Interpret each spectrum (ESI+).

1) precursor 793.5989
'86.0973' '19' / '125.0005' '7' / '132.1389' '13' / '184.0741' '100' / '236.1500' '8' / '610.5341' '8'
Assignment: Fragments with one fitting formula: 132.1389 C7H18NO+, 86.0973 C5H12N+. No formula scored well. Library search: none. RT 822 s.

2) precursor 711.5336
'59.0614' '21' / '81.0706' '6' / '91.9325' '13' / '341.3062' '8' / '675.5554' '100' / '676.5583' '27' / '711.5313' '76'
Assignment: Fragments with one fitting formula: 81.0706 C6H9+, 59.0614 C2H7N2+. No formula scored well. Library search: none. RT 823 s.

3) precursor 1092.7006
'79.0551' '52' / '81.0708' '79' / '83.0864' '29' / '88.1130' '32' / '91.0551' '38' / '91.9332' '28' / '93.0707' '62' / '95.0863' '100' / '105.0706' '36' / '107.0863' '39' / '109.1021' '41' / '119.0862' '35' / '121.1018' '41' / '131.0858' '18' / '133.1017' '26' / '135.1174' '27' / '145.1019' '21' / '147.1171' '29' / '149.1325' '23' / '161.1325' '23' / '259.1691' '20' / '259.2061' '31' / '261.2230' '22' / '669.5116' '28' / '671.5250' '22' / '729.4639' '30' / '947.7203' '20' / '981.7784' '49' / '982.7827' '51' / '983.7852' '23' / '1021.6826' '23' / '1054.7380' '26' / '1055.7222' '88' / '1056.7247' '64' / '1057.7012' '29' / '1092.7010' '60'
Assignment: Losses from the precursor: HCl to 1056.7247. Fragments with one fitting formula: 145.1019 C11H13+, 135.1174 C10H15+, 133.1017 C10H13+, 121.1018 C9H13+, 119.0862 C9H11+, 109.1021 C8H13+, 107.0863 C8H11+, 105.0706 C8H9+, 95.0863 C7H11+, 93.0707 C7H9+, 91.0551 C7H7+, 88.1130 C5H14N+, 83.0864 C6H11+, 81.0708 C6H9+, 79.0551 C6H7+. Possible markers: 91.0551 (benzyl or tropylium). No formula scored well. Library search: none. RT 824 s.

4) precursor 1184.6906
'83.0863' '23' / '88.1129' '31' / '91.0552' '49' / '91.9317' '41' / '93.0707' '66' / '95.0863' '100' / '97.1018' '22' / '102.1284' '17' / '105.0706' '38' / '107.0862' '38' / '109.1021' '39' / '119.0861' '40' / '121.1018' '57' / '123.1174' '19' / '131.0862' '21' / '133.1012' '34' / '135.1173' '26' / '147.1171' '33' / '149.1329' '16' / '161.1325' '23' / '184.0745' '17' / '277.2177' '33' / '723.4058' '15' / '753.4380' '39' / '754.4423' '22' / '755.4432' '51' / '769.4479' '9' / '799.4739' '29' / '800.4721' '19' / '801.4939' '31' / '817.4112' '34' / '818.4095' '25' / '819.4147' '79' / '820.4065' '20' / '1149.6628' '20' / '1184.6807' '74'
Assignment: Losses from the precursor: H2O + NH3 to 1149.6628. Fragments with one fitting formula: 135.1173 C10H15+, 131.0862 C10H11+, 123.1174 C9H15+, 121.1018 C9H13+, 119.0861 C9H11+, 109.1021 C8H13+, 107.0862 C8H11+, 105.0706 C8H9+, 102.1284 C6H16N+, 97.1018 C7H13+, 95.0863 C7H11+, 93.0707 C7H9+, 91.0552 C7H7+, 88.1129 C5H14N+, 83.0863 C6H11+. Possible markers: 91.0552 (benzyl or tropylium). No formula scored well. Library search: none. RT 824 s.

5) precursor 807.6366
'59.0614' '81' "C2H7N2+" / '67.0552' '6' "C5H7+" / '81.0708' '6' "C6H9+" / '86.0973' '42' "C5H12N+" / '88.1130' '7' "C5H14N+" / '91.9341' '4' / '95.0860' '6' "C7H11+" / '125.0003' '11' / '146.9823' '24' / '184.0741' '100' / '185.0779' '9' / '367.3371' '7' / '385.3473' '4' / '624.5715' '20' / '625.5850' '6' / '748.5630' '8' "C42H80NNaO6P+" / '807.6411' '25' "C45H89N2NaO6P+ precursor"
Assignment: Best ion formula, uncertain: C45H89N2NaO6P+. RT 825 s.

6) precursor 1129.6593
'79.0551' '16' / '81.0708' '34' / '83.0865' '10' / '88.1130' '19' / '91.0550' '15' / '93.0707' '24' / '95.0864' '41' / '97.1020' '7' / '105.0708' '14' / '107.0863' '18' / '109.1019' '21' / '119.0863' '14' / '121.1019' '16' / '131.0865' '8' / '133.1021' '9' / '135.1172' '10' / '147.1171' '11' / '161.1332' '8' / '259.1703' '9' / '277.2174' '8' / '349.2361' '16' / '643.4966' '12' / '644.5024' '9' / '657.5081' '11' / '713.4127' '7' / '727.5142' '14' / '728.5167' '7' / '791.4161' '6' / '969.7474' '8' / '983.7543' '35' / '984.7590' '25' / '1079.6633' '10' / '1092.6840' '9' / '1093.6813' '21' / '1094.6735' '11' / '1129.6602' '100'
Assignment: Fragments with one fitting formula: 161.1332 C12H17+, 133.1021 C10H13+, 131.0865 C10H11+, 121.1019 C9H13+, 119.0863 C9H11+, 109.1019 C8H13+, 107.0863 C8H11+, 105.0708 C8H9+, 97.1020 C7H13+, 95.0864 C7H11+, 93.0707 C7H9+, 91.0550 C7H7+, 88.1130 C5H14N+, 83.0865 C6H11+, 81.0708 C6H9+, 79.0551 C6H7+. Possible markers: 91.0550 (benzyl or tropylium). No formula scored well. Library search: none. RT 825 s.

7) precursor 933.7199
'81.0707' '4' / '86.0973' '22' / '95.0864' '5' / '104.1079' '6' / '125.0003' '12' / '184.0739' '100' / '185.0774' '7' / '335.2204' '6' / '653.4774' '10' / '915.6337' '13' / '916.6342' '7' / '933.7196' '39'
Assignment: Fragments with one fitting formula: 104.1079 C5H14NO+, 86.0973 C5H12N+. No formula scored well. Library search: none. RT 825 s.

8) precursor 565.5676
'281.2960' '25' "C18H37N2+" / '282.2796' '97' "C18H36NO+" / '283.2834' '11' / '299.3069' '15' "C18H39N2O+" / '309.3274' '23' "C20H41N2+" / '310.3109' '100' "C20H40NO+" / '311.3145' '12' / '327.3376' '13' "C20H43N2O+" / '565.5685' '47' "C36H73N2O2+ precursor"
Assignment: Likely N-[2-(hexadecanoylamino)ethyl]octadecanamide, CCCCCCCCCCCCCCCCCC(=O)NCCNC(=O)CCCCCCCCCCCCCCC or a close isomer (C36H72N2O2, [M+H]+). Likely class: Fatty Acyls. RT 826 s.
Chance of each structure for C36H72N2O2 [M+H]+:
- N-[2-(hexadecanoylamino)ethyl]octadecanamide, CCCCCCCCCCCCCCCCCC(=O)NCCNC(=O)CCCCCCCCCCCCCCC 73%
- not listed 27%

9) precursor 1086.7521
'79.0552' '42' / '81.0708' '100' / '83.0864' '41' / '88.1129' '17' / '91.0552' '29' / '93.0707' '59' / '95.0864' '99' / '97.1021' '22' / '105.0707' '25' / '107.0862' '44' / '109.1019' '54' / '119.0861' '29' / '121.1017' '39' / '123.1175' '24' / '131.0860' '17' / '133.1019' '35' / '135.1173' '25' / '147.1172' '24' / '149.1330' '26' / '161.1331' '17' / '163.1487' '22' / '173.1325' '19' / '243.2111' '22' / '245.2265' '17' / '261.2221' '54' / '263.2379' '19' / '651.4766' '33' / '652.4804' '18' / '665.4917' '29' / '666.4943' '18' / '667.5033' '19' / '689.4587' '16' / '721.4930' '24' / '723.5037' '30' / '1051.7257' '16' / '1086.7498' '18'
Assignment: Losses from the precursor: H2O + NH3 to 1051.7257. Fragments with one fitting formula: 135.1173 C10H15+, 133.1019 C10H13+, 131.0860 C10H11+, 123.1175 C9H15+, 121.1017 C9H13+, 119.0861 C9H11+, 109.1019 C8H13+, 107.0862 C8H11+, 105.0707 C8H9+, 97.1021 C7H13+, 95.0864 C7H11+, 93.0707 C7H9+, 91.0552 C7H7+, 88.1129 C5H14N+, 83.0864 C6H11+, 81.0708 C6H9+, 79.0552 C6H7+. Possible markers: 91.0552 (benzyl or tropylium). No formula scored well. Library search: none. RT 827 s.

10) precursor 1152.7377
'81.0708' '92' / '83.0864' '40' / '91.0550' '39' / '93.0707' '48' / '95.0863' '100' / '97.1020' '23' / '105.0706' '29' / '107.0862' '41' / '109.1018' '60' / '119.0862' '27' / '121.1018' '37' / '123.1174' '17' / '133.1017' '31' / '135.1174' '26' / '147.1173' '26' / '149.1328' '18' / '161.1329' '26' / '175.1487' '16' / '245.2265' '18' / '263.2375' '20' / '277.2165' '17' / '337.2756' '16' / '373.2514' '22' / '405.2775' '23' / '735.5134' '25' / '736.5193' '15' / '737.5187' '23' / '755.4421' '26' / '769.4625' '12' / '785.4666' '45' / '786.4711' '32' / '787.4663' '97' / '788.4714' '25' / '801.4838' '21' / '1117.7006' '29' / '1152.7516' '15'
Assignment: Losses from the precursor: H2O + NH3 to 1117.7006. Fragments with one fitting formula: 135.1174 C10H15+, 133.1017 C10H13+, 123.1174 C9H15+, 121.1018 C9H13+, 119.0862 C9H11+, 109.1018 C8H13+, 107.0862 C8H11+, 105.0706 C8H9+, 97.1020 C7H13+, 95.0863 C7H11+, 93.0707 C7H9+, 91.0550 C7H7+, 83.0864 C6H11+, 81.0708 C6H9+. Possible markers: 91.0550 (benzyl or tropylium). No formula scored well. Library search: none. RT 827 s.

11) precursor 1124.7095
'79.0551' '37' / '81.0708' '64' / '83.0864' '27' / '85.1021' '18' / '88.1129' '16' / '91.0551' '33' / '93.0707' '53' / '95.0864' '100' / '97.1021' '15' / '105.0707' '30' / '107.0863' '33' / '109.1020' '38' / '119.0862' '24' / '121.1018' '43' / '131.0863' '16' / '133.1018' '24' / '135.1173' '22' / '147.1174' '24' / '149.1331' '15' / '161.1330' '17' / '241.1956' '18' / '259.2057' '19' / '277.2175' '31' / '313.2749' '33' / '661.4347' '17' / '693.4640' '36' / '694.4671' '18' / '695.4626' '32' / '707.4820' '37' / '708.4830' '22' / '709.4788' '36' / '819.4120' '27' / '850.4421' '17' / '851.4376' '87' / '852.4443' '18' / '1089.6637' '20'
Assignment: Fragments with one fitting formula: 149.1331 C11H17+, 147.1174 C11H15+, 135.1173 C10H15+, 133.1018 C10H13+, 131.0863 C10H11+, 121.1018 C9H13+, 119.0862 C9H11+, 109.1020 C8H13+, 107.0863 C8H11+, 105.0707 C8H9+, 97.1021 C7H13+, 95.0864 C7H11+, 93.0707 C7H9+, 91.0551 C7H7+, 88.1129 C5H14N+, 85.1021 C6H13+, 83.0864 C6H11+, 81.0708 C6H9+, 79.0551 C6H7+. Possible markers: 91.0551 (benzyl or tropylium). No formula scored well. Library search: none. RT 827 s.

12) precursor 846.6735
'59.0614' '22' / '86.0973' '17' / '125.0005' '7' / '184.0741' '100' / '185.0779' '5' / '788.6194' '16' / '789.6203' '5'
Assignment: Fragments with one fitting formula: 86.0973 C5H12N+, 59.0614 C2H7N2+. No formula scored well. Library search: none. RT 828 s.

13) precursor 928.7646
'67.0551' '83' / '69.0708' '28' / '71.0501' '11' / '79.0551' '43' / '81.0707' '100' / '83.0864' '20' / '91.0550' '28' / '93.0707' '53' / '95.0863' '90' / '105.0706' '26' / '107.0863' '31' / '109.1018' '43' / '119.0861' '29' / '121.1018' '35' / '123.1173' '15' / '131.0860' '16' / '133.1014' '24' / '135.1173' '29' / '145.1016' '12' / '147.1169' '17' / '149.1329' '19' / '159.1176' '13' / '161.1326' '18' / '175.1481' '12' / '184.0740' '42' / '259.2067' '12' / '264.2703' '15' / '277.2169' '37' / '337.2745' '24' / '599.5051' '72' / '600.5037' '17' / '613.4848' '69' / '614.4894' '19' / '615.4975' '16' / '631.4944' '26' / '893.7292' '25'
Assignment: Losses from the precursor: H2O + NH3 to 893.7292. Fragments with one fitting formula: 159.1176 C12H15+, 135.1173 C10H15+, 131.0860 C10H11+, 123.1173 C9H15+, 121.1018 C9H13+, 119.0861 C9H11+, 109.1018 C8H13+, 107.0863 C8H11+, 105.0706 C8H9+, 95.0863 C7H11+, 93.0707 C7H9+, 91.0550 C7H7+, 83.0864 C6H11+, 81.0707 C6H9+, 79.0551 C6H7+, 69.0708 C5H9+, 67.0551 C5H7+. Possible markers: 91.0550 (benzyl or tropylium). No formula scored well. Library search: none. RT 828 s.

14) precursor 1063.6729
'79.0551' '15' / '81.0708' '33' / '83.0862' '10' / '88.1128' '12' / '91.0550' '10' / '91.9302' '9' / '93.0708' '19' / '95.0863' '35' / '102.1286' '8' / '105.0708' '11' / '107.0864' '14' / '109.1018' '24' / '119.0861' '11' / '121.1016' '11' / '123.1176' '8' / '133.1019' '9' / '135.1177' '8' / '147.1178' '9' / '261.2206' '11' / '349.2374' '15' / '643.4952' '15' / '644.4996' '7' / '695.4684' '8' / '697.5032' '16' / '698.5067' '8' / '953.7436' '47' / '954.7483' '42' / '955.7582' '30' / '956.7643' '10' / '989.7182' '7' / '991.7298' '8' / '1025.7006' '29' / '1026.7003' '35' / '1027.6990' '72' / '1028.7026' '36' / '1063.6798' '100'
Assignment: Losses from the precursor: HCl to 1027.6990. Fragments with one fitting formula: 147.1178 C11H15+, 135.1177 C10H15+, 133.1019 C10H13+, 123.1176 C9H15+, 121.1016 C9H13+, 119.0861 C9H11+, 109.1018 C8H13+, 107.0864 C8H11+, 105.0708 C8H9+, 102.1286 C6H16N+, 95.0863 C7H11+, 93.0708 C7H9+, 91.0550 C7H7+, 88.1128 C5H14N+, 83.0862 C6H11+, 81.0708 C6H9+, 79.0551 C6H7+. No formula scored well. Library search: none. RT 829 s.

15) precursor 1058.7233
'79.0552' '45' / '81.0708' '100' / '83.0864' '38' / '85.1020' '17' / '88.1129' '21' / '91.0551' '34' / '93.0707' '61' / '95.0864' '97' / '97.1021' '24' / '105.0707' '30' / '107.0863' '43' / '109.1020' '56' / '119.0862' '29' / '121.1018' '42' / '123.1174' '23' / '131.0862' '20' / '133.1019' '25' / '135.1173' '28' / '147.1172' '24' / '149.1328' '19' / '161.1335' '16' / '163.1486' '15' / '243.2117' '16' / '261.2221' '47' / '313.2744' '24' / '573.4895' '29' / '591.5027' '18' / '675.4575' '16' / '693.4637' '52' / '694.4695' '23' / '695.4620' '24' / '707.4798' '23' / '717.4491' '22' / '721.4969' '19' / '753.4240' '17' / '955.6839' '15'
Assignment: Fragments with one fitting formula: 161.1335 C12H17+, 135.1173 C10H15+, 133.1019 C10H13+, 131.0862 C10H11+, 123.1174 C9H15+, 121.1018 C9H13+, 119.0862 C9H11+, 109.1020 C8H13+, 107.0863 C8H11+, 105.0707 C8H9+, 97.1021 C7H13+, 95.0864 C7H11+, 93.0707 C7H9+, 91.0551 C7H7+, 88.1129 C5H14N+, 85.1020 C6H13+, 83.0864 C6H11+, 81.0708 C6H9+, 79.0552 C6H7+. Possible markers: 91.0551 (benzyl or tropylium). No formula scored well. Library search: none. RT 830 s.

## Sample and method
Organism or sample type: Homo sapiens
Instrument: Q-Exactive
Preparation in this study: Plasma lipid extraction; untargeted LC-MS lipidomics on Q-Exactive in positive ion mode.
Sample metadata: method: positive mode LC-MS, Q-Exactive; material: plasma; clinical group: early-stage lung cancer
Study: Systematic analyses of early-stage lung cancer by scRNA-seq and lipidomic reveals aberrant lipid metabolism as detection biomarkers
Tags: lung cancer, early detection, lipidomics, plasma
